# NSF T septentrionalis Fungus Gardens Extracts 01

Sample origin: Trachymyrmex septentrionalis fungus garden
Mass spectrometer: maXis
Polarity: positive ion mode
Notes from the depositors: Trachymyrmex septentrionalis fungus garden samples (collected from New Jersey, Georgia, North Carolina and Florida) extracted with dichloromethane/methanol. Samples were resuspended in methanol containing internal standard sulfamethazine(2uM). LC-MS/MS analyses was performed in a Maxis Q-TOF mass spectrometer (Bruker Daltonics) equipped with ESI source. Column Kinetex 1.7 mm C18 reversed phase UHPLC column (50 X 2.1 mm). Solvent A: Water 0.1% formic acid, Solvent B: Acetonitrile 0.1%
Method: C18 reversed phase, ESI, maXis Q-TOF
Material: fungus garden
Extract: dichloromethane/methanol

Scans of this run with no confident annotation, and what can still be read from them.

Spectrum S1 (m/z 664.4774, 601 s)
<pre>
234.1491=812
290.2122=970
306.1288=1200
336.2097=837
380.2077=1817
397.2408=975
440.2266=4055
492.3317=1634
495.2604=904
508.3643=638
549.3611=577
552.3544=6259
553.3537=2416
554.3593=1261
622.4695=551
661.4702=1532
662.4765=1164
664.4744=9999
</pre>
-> Candidate ion formulas, none certain: C38H66NO8+ (score 0.53, explains 56%). If right, neutral C38H65NO8, [M+H]+. If C38H66NO8+: main product ions: 622.4695 C36H64NO7+, 552.3544 C30H50NO8+, 508.3643 C29H50NO6+, 492.3317 C28H46NO6+, 440.2266 C22H34NO8+, 380.2077 C20H30NO6+, 290.2122 C18H28NO2+, 234.1491 C14H20NO2+.

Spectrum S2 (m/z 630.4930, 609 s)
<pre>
169.0871=690
179.0372=1106
195.0655=4821 "C10H11O4+"
197.0804=2075 "C10H13O4+"
221.0444=6967 "C11H9O5+"
223.0598=4255 "C11H11O5+"
224.0634=1074
239.0548=3999 "C11H11O6+"
240.0605=1070
241.0698=9999 "C11H13O6+"
243.0810=726
257.0658=651 "C11H13O7+"
267.1224=472 "C14H19O5+"
268.1253=527
297.1359=940
298.1357=426
315.1439=690 "C15H23O7+"
521.3056=2167
</pre>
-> Ion formula probably C35H68NO8+. This scan alone may not settle the call. (p = 0.79)

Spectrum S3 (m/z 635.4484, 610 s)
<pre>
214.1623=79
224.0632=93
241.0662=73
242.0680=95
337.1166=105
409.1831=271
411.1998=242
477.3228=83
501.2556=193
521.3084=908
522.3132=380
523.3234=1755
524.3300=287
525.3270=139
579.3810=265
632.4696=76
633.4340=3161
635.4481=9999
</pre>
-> Ion formula probably C35H64NaO8+. This ion alone may not settle the call.

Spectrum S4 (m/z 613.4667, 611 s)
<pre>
177.0919=1346
179.0312=1435
195.0617=4179
197.0831=3076
221.0450=6049 "C11H9O5+"
222.0410=1258
223.0594=4624 "C11H11O5+"
239.0518=2312
240.2072=1308
241.0698=9999 "C11H13O6+"
242.0722=1232
259.0971=1677 "C15H15O4+"
309.1685=1156 "C17H25O5+"
325.2464=1156
330.2787=1512
337.2320=1118
499.3447=1105
552.4702=1080
</pre>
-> Ion formula probably C35H65O8+. This ion alone may not settle the call. (p = 0.70)

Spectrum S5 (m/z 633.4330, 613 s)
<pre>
197.0504=273
197.0814=536 "C10H13O4+"
223.0591=217 "C11H11O5+"
241.0693=715 "C11H13O6+"
272.1393=222
284.0332=240
347.1794=397
350.2258=212
392.1366=243
409.2012=366
521.3093=3281 "C27H46NaO8+"
522.3066=1119
523.3238=707
577.3719=751 "C31H54NaO8+ (C4H8 lost)"
578.3751=212
612.4603=220
631.4855=349
633.4332=9999 "C35H62NaO8+ precursor"
</pre>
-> Ion formula probably C35H62NaO8+. (p = 0.56)

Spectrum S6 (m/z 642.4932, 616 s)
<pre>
184.0623=1061
193.0489=4370 "C10H9O4+"
202.0735=2174
211.0599=8061 "C10H11O5+"
212.0640=607
213.0752=610 "C10H13O5+"
229.0714=9999 "C10H13O6+"
230.0735=1284
268.1897=1642 "C15H26NO3+"
286.1934=415
292.2887=369
295.1948=426
296.1864=1302 "C16H26NO4+"
314.1938=1567
399.3258=564
408.3057=546
426.3304=376
535.3370=624
</pre>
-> Ion formula probably C36H68NO8+. The call may need more than this one scan. (p = 0.52)

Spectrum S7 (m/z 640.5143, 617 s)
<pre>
184.0608=4211 "C8H10NO4+"
193.0475=2098
202.0712=9652 "C8H12NO5+"
207.0659=2196 "C11H11O4+"
211.0601=3628 "C10H11O5+"
213.0743=3669
229.0698=6703 "C10H13O6+"
253.0665=2593
268.1899=9999 "C15H26NO3+"
269.1911=2196
286.2017=3481 "C15H28NO4+"
296.1843=9569 "C16H26NO4+"
314.1938=8715
398.3268=4294 "C23H44NO4+"
399.3232=1918
408.3104=2273 "C24H42NO4+"
426.3197=5615 "C24H44NO5+"
427.3221=2690
</pre>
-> Ion C37H70NO7+, likely [M+H]+ of C37H69NO7; structure open. (p = 0.89)

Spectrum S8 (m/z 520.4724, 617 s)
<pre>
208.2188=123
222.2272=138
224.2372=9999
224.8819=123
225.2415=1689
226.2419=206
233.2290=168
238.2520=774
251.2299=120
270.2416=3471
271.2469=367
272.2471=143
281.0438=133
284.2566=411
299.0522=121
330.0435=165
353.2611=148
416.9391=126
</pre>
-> Candidate ion formulas, none certain: C33H62NO3+ (score 0.78, explains 46%). If right, neutral C33H61NO3, [M+H]+. If C33H62NO3+: fragments: 270.2416 C16H32NO2+, 238.2520 C16H32N+, 224.2372 C15H30N+.
